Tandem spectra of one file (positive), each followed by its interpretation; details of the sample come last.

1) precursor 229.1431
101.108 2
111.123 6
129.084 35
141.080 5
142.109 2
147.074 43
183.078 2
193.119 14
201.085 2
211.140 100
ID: Ion formula probably C12H21O4+. A better scan would help confirm this. Much of the strong signal is not assigned to this ion. Eluted at 6.3 min.

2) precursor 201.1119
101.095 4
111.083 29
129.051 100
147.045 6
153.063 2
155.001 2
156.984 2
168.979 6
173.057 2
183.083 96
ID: Ion formula probably C10H17O4+. A better scan would help confirm this. Much of the strong signal is not assigned to this ion. Eluted at 6.3 min.

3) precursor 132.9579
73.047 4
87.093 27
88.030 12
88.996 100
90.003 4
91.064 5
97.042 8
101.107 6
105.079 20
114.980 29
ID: Reads as inorganic or metal-containing ion. A better scan would help confirm this. Confidence 0.73. Eluted at 6.3 min.

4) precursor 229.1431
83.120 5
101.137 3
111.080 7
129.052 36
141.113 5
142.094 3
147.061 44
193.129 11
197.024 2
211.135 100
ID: Ion formula probably C12H21O4+. A better scan would help confirm this. Eluted at 6.3 min.

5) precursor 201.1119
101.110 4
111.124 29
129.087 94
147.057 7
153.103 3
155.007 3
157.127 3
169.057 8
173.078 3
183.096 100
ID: Ion formula probably C10H17O4+. A better scan would help confirm this. Much of the strong signal is not assigned to this ion. Eluted at 6.3 min.

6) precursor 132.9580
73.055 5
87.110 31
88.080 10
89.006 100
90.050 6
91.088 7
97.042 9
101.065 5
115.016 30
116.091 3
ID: Reads as inorganic or metal-containing ion. A better scan would help confirm this. Confidence 0.66. Eluted at 6.3 min.

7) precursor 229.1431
83.115 4
101.106 3
111.126 7
129.072 32
141.124 5
142.103 3
147.101 40 C7H15O3+
183.071 2
193.133 13
211.132 100 C12H19O3+
ID: Ion formula probably C12H21O4+. A better scan would help confirm this. Confidence 0.86. Eluted at 6.3 min.

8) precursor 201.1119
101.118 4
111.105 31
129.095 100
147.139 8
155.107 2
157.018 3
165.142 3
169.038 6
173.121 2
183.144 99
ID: Ion formula probably C10H17O4+. A better scan would help confirm this. Much of the strong signal is not assigned to this ion. Eluted at 6.3 min.

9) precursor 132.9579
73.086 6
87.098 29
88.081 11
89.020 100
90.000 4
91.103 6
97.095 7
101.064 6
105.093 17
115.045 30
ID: Reads as inorganic or metal-containing ion. A better scan would help confirm this. Confidence 0.72. Eluted at 6.3 min.

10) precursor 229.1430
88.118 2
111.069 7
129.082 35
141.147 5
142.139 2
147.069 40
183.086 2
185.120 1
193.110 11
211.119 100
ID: The ion is C12H21O4+. A better scan would help confirm this. Much of the strong signal is not assigned to this ion. Eluted at 6.3 min.

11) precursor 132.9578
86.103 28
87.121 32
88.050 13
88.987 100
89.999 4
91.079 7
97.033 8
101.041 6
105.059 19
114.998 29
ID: Reads as inorganic or metal-containing ion. A better scan would help confirm this. Confidence 0.63. Eluted at 6.3 min.

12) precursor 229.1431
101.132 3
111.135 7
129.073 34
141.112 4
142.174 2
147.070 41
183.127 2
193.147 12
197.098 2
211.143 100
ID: Ion formula probably C12H21O4+. A better scan would help confirm this. Much of the strong signal is not assigned to this ion. Eluted at 6.3 min.

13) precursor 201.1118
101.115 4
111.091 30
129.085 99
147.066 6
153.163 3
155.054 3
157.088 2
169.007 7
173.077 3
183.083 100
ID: Ion formula probably C10H17O4+. A better scan would help confirm this. Much of the strong signal is not assigned to this ion. Eluted at 6.3 min.

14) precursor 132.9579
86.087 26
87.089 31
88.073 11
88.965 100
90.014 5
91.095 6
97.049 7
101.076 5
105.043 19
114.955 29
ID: Reads as inorganic or metal-containing ion. A better scan would help confirm this. Confidence 0.77. Eluted at 6.4 min.

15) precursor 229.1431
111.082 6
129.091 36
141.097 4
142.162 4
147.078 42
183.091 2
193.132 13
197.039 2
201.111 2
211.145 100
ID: Ion formula probably C12H21O4+. A better scan would help confirm this. Much of the strong signal is not assigned to this ion. Eluted at 6.4 min.

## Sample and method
Source: Homo sapiens
Acquired on: LTQ Orbitrap Velos (Thermo Scientific)
Study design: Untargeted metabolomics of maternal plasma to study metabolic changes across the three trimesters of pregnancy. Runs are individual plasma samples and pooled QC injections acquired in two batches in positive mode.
Material: maternal plasma
Dataset: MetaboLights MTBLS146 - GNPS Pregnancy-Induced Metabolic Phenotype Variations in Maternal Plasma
